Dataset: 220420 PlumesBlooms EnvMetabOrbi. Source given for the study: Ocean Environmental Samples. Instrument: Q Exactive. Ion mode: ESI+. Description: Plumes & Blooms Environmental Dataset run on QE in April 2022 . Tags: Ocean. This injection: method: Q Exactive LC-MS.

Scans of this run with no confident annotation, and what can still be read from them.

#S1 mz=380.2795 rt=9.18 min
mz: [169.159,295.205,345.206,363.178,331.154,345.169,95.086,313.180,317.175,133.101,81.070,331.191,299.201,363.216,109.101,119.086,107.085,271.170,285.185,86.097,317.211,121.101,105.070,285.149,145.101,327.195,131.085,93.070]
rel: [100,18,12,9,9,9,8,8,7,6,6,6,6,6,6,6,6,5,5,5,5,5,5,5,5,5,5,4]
annotation: ["C11H21O+","C21H27O+",null,null,null,null,"C7H11+",null,null,null,"C6H9+",null,"C20H27O2+",null,"C8H13+","C9H11+","C8H11+",null,"C19H25O2+",null,"C20H29O3+","C9H13+","C8H9+",null,"C11H13+",null,"C10H11+","C7H9+"]
Interpretation: Likely formula C22H34O4 ([M+NH4]+, ion C22H38NO4+). Estimated probability 0.83.

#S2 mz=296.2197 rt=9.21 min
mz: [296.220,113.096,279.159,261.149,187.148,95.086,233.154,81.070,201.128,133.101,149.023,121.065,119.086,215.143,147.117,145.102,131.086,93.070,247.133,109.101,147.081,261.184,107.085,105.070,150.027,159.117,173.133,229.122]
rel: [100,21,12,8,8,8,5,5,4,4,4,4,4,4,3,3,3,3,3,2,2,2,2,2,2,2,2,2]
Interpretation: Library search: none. No confident formula. Small ions: 113.096 C7H13O+, 95.086 C7H11+, 93.070 C7H9+, 81.070 C6H9+.

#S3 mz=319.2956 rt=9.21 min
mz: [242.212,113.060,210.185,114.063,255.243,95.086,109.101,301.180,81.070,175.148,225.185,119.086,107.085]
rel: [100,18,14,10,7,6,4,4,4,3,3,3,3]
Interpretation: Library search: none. Formula candidates: C17H39N2O3+ (score 0.08, explains 73%). Small ions: 113.060 C6H9O2+, 95.086 C7H11+.

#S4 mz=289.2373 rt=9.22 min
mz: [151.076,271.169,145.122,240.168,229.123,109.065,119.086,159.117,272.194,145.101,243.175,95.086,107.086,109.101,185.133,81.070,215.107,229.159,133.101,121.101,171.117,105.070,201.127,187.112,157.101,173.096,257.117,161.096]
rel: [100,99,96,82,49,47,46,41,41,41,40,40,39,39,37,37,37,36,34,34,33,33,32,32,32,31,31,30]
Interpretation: Best ion formula, uncertain: C16H33O4+. Another ion of the same compound would help confirm this.

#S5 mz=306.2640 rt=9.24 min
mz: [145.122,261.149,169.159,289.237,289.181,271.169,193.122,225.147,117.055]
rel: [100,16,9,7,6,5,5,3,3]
annotation: ["C8H17O2+",null,null,"C16H33O4+",null,null,null,null,null]
Interpretation: Best ion formula, uncertain: C16H36NO4+. Estimated probability 0.89.

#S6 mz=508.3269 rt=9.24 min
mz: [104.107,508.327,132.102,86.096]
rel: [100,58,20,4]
annotation: ["C5H14NO+","C28H46NO7+ precursor","C6H14NO2+",null]
Interpretation: Likely CCC=CCC=CCC=CCC=CCC=CCC(=O)OCC(O)COC(OCC[N+](C)(C)C)C(=O)[O-] or a close isomer (C28H45NO7, [M+H]+). Estimated probability 0.71.
Structure candidates for C28H45NO7 [M+H]+, most likely first: 0.71 CCC=CCC=CCC=CCC=CCC=CCC(=O)OCC(O)COC(OCC[N+](C)(C)C)C(=O)[O-] | 0.29 something else

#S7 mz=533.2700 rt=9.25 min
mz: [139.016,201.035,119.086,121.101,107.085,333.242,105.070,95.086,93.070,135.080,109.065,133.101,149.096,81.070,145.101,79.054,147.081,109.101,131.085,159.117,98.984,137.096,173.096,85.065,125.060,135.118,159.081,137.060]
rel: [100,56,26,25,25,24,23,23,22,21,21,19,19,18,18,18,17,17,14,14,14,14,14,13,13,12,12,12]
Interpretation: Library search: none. No confident formula. Small ions: 173.096 C12H13O+, 159.117 C12H15+, 149.096 C10H13O+, 145.101 C11H13+, 137.096 C9H13O+, 137.060 C8H9O2+, 135.080 C9H11O+, 131.085 C10H11+, 125.060 C7H9O2+, 121.101 C9H13+, 119.086 C9H11+, 109.101 C8H13+, 109.065 C7H9O+, 107.085 C8H11+, 105.070 C8H9+, 95.086 C7H11+, 93.070 C7H9+, 85.065 C5H9O+, 81.070 C6H9+, 79.054 C6H7+.

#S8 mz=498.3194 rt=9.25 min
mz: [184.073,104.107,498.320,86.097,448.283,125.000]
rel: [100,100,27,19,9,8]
annotation: ["C5H15NO4P+","C5H14NO+","C23H49NO8P+ precursor","C5H12N+","C22H43NO6P+","C2H6O4P+"]
Interpretation: Tentatively the lipid LPC 15:0;O (C23H48NO8P, [M+H]+). Estimated probability 0.88.

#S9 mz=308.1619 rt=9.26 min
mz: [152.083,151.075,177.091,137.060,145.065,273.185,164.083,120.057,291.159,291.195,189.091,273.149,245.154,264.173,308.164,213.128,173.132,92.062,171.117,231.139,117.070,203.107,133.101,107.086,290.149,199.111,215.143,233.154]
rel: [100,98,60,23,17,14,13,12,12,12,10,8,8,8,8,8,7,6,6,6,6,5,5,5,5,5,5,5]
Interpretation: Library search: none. Formula candidates: C18H23NNaO2+ (score 0.09, explains 88%). Small ions: 173.132 C13H17+, 171.117 C13H15+, 151.075 C9H11O2+, 137.060 C8H9O2+, 117.070 C9H9+.

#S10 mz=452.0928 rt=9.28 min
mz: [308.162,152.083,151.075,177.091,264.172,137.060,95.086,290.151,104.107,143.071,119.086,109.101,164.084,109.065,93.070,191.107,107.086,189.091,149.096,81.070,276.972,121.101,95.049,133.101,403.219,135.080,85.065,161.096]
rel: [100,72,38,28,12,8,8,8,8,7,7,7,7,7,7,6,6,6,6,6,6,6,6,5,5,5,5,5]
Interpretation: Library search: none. No confident formula. Small ions: 151.075 C9H11O2+, 149.096 C10H13O+, 143.071 C7H11O3+, 137.060 C8H9O2+, 121.101 C9H13+, 119.086 C9H11+, 109.101 C8H13+, 109.065 C7H9O+, 107.086 C8H11+, 104.107 C5H14NO+, 95.086 C7H11+, 95.049 C6H7O+, 93.070 C7H9+, 81.070 C6H9+.

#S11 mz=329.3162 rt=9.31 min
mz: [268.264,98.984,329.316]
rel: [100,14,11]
annotation: ["C17H34NO+",null,"C19H41N2O2+ precursor"]
Interpretation: Tentatively N,N-dimethyl-3-(tetradecanoylamino)propan-1-amine oxide, CCCCCCCCCCCCCC(=O)NCCC[N+](C)(C)[O-] or a related isomer (C19H40N2O2, [M+H]+). Class: Fatty Acyls. Estimated probability 0.57.
Structure candidates for C19H40N2O2 [M+H]+, most likely first: 0.57 N,N-dimethyl-3-(tetradecanoylamino)propan-1-amine oxide, CCCCCCCCCCCCCC(=O)NCCC[N+](C)(C)[O-] | 0.43 something else

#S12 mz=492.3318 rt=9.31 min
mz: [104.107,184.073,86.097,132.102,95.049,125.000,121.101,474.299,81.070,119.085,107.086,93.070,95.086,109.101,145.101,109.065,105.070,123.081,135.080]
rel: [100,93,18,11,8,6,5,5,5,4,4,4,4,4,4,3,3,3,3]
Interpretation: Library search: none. Formula candidates: C28H46NO6+ (score 0.89, explains 96%). Under C28H46NO6+: peaks explained: 132.102 C6H14NO2+, 121.101 C9H13+, 119.085 C9H11+, 109.101 C8H13+, 107.086 C8H11+, 104.107 C5H14NO+, 95.086 C7H11+, 95.049 C6H7O+, 93.070 C7H9+, 86.097 C5H12N+, 81.070 C6H9+.

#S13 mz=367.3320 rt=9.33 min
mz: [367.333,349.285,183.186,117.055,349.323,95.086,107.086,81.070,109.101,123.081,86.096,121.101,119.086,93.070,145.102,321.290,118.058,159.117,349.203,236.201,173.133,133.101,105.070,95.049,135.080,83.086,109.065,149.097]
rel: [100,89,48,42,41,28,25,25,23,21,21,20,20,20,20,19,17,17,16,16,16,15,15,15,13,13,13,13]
annotation: ["C22H43N2O2+ precursor",null,"C11H23N2+",null,null,"C7H11+","C8H11+","C6H9+","C8H13+","C8H11O+","C5H12N+","C9H13+","C9H11+","C7H9+","C11H13+","C20H37N2O+",null,"C12H15+",null,"C15H26NO+","C13H17+",null,"C8H9+","C6H7O+","C9H11O+","C6H11+","C7H9O+","C10H13O+"]
Interpretation: Likely formula C22H42N2O2 ([M+H]+, ion C22H43N2O2+). A better scan would help confirm this. Estimated probability 0.82.
Structure candidates for C22H42N2O2 [M+H]+, most likely first: 0.22 1,13-diazacyclotetracosane-2,14-dione, O=C1CCCCCCCCCCNC(=O)CCCCCCCCCCN1 | 0.78 something else

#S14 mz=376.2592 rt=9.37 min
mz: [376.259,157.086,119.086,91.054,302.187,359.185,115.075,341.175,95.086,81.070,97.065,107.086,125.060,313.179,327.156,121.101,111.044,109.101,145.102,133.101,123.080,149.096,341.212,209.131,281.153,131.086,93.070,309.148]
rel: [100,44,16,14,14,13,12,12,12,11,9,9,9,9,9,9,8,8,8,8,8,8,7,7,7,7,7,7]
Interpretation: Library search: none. Formula candidates: C21H34N3O3+ (score 0.44, explains 85%). Small ions: 157.086 C8H13O3+, 149.096 C10H13O+, 145.102 C11H13+, 131.086 C10H11+, 125.060 C7H9O2+, 123.080 C8H11O+, 121.101 C9H13+, 119.086 C9H11+, 115.075 C6H11O2+, 111.044 C6H7O2+, 109.101 C8H13+, 107.086 C8H11+, 97.065 C6H9O+, 95.086 C7H11+, 93.070 C7H9+, 91.054 C7H7+, 81.070 C6H9+. Possible markers: 91.054 (benzyl or tropylium).

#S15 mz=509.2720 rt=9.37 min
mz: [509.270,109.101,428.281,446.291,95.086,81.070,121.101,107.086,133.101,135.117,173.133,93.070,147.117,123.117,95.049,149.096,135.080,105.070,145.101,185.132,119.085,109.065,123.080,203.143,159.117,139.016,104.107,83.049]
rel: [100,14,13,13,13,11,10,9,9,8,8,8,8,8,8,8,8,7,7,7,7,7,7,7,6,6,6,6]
annotation: ["C25H42NaO9+ precursor","C8H13+",null,null,"C7H11+","C6H9+","C9H13+","C8H11+",null,"C10H15+","C13H17+","C7H9+","C11H15+","C9H15+","C6H7O+","C10H13O+","C9H11O+","C8H9+","C11H13+","C14H17+","C9H11+","C7H9O+","C8H11O+","C14H19O+","C12H15+",null,null,"C5H7O+"]
Interpretation: Likely formula C25H42O9 ([M+Na]+, ion C25H42NaO9+). Another ion of the same compound would help confirm this. Estimated probability 0.84.

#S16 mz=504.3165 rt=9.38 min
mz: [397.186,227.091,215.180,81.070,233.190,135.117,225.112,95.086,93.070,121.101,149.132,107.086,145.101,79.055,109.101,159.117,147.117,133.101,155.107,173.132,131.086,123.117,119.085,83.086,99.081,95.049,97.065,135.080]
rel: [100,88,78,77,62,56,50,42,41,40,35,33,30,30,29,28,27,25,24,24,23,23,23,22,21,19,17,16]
annotation: [null,"C11H15O5+","C16H23+","C6H9+","C16H25O+","C10H15+","C12H17O4+","C7H11+","C7H9+","C9H13+","C11H17+","C8H11+","C11H13+","C6H7+","C8H13+","C12H15+","C11H15+",null,"C9H15O2+","C13H17+","C10H11+","C9H15+","C9H11+","C6H11+","C6H11O+","C6H7O+","C6H9O+","C9H11O+"]
Interpretation: Likely formula C25H42O9 ([M+NH4]+, ion C25H46NO9+). Estimated probability 0.88.

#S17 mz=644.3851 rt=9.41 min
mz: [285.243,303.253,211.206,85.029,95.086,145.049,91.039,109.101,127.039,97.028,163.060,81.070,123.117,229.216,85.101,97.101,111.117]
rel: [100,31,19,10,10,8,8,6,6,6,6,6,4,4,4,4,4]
annotation: ["C17H33O3+","C17H35O4+","C14H27O+","C4H5O2+","C7H11+","C6H9O4+","C3H7O3+","C8H13+","C6H7O3+","C5H5O2+","C6H11O5+","C6H9+",null,null,null,null,null]
Interpretation: Best ion formula, uncertain: C29H58NO14+.

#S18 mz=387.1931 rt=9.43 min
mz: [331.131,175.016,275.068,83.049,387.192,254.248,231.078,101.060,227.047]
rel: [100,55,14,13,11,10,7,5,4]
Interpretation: Likely formula C21H26N2O5 ([M+H]+, ion C21H27N2O5+).

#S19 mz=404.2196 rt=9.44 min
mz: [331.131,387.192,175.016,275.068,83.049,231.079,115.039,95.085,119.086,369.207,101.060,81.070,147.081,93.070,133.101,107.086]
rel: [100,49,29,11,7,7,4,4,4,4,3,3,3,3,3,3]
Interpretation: Reads as metal adduct ion. Estimated probability 0.57.
